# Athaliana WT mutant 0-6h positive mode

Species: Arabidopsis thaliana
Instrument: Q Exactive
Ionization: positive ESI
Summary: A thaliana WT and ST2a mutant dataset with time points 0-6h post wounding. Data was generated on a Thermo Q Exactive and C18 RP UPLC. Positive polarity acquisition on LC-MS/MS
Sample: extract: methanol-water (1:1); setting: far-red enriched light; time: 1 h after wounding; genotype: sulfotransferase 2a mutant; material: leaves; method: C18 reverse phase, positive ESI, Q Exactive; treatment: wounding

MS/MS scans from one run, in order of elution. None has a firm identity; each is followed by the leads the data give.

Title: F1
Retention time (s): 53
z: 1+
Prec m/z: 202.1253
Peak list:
- m/z 55.055 (I=14) C4H7+
- m/z 65.006 (I=15) CH5OS+
- m/z 67.055 (I=11) C5H7+
- m/z 69.070 (I=16) C5H9+
- m/z 72.938 (I=11)
- m/z 78.998 (I=8)
- m/z 79.055 (I=25) C6H7+
- m/z 81.070 (I=9) C6H9+
- m/z 82.066 (I=21) C5H8N+
- m/z 84.960 (I=14)
- m/z 93.070 (I=34) C7H9+
- m/z 95.086 (I=12) C7H11+
- m/z 96.081 (I=24) C6H10N+
- m/z 97.008 (I=9)
- m/z 101.950 (I=35)
- m/z 119.961 (I=13)
- m/z 121.101 (I=8) C9H13+ (CH7NOS lost)
- m/z 137.971 (I=10)
- m/z 138.128 (I=53) C9H16N+ (CH4OS lost)
- m/z 176.981 (I=8)
- m/z 178.977 (I=32)
- m/z 202.126 (I=100) C10H20NOS+ (precursor)
-> [M+H]+ of C10H19NOS; probably 9-methanesulfinylnonanenitrile, C[S+]([O-])CCCCCCCCC#N or a near isomer.
Possible structures for C10H19NOS [M+H]+ (probability): 9-methanesulfinylnonanenitrile, C[S+]([O-])CCCCCCCCC#N (0.35) | other (0.65)

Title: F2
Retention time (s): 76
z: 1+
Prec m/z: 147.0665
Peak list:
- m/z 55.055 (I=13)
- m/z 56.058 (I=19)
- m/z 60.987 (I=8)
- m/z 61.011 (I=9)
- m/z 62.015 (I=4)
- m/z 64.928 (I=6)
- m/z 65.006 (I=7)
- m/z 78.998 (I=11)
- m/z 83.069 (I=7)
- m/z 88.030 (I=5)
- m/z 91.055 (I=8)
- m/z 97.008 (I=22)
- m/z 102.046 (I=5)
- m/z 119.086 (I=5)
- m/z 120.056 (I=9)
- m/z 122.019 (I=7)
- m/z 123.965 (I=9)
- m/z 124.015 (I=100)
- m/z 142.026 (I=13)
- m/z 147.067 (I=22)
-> The ion is C6H12NOS+. The selected precursor is its M+1 isotope peak.

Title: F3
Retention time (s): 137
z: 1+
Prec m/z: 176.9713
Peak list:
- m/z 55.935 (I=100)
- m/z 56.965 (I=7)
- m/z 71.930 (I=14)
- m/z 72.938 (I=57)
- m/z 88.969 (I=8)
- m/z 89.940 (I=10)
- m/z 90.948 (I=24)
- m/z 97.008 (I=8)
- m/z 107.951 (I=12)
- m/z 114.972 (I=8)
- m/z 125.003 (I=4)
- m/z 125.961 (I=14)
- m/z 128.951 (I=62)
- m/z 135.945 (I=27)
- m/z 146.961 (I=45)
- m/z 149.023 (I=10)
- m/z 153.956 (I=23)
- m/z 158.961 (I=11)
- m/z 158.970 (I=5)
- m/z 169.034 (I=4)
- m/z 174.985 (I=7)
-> Reads as inorganic or metal-containing ion.

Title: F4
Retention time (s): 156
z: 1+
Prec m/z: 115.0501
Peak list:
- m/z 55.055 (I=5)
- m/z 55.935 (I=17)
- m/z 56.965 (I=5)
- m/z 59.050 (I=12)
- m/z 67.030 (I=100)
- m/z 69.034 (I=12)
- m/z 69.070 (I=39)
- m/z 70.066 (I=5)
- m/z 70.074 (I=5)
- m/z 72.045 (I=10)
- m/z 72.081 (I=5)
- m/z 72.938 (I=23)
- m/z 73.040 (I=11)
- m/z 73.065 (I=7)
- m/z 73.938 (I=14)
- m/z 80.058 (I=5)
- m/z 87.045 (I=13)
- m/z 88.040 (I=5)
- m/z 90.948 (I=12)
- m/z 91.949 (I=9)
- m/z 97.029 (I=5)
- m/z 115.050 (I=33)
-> Tentative composition C4H7N2O2+.

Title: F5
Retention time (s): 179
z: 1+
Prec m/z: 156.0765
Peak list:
- m/z 68.983 (I=16)
- m/z 82.014 (I=8)
- m/z 82.053 (I=5)
- m/z 83.061 (I=21) C4H7N2+ (C2H3NO2 lost)
- m/z 86.993 (I=22)
- m/z 93.045 (I=14) C5H5N2+ (CH5NO2 lost)
- m/z 95.061 (I=7) C5H7N2+ (CH3NO2 lost)
- m/z 100.025 (I=21)
- m/z 105.004 (I=18)
- m/z 110.009 (I=4)
- m/z 110.072 (I=100) C5H8N3+ (CH2O2 lost)
- m/z 118.035 (I=5)
- m/z 128.019 (I=29)
- m/z 156.077 (I=17) C6H10N3O2+ (precursor)
-> Tentatively histidine, NC(Cc1c[nH]cn1)C(=O)O or a related isomer (C6H9N3O2, [M+H]+). Class: Carboxylic acids and derivatives.
Possible structures for C6H9N3O2 [M+H]+ (probability): histidine, NC(Cc1c[nH]cn1)C(=O)O (0.31) | other (0.69)

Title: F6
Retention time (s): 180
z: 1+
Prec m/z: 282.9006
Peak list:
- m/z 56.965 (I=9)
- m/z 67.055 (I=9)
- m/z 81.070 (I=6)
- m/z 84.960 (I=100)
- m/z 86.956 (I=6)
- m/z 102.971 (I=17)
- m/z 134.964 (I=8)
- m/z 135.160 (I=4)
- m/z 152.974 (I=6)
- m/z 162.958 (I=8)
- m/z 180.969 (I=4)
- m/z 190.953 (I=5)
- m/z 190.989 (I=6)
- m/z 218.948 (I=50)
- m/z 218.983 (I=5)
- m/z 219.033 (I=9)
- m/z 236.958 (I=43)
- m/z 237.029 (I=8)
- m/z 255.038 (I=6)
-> Reads as inorganic or metal-containing ion.

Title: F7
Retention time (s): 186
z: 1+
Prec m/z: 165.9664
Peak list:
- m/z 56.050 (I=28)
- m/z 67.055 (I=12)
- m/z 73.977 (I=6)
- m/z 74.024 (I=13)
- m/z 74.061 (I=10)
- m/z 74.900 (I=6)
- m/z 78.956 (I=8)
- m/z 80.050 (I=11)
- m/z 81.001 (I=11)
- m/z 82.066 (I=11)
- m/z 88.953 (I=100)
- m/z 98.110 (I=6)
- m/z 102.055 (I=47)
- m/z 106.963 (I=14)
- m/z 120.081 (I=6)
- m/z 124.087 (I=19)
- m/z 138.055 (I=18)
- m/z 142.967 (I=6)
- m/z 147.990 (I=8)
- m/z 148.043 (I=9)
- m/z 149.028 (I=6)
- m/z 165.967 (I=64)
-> No formula scored well. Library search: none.

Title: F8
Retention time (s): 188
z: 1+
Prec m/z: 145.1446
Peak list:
- m/z 57.045 (I=9) C2H5N2+ (C4H12N2 lost)
- m/z 72.081 (I=100) C4H10N+ (C2H7N3 lost)
- m/z 74.072 (I=33)
- m/z 75.027 (I=12)
- m/z 78.998 (I=5)
- m/z 84.960 (I=6)
- m/z 93.037 (I=21)
- m/z 97.008 (I=9)
- m/z 99.044 (I=12)
- m/z 114.103 (I=4) C5H12N3+ (CH5N lost)
- m/z 122.019 (I=28)
- m/z 128.118 (I=7) C6H14N3+ (NH3 lost)
- m/z 145.145 (I=16) C6H17N4+ (precursor)
-> Ion C6H17N4+, likely [M+H]+ of C6H16N4; structure open. Class: Organonitrogen compounds. This scan alone may not settle the call.
Possible structures for C6H16N4 [M+H]+ (probability): N6-Methylagmatine, CNC(=N)NCCCCN (0.21) | other (0.79)
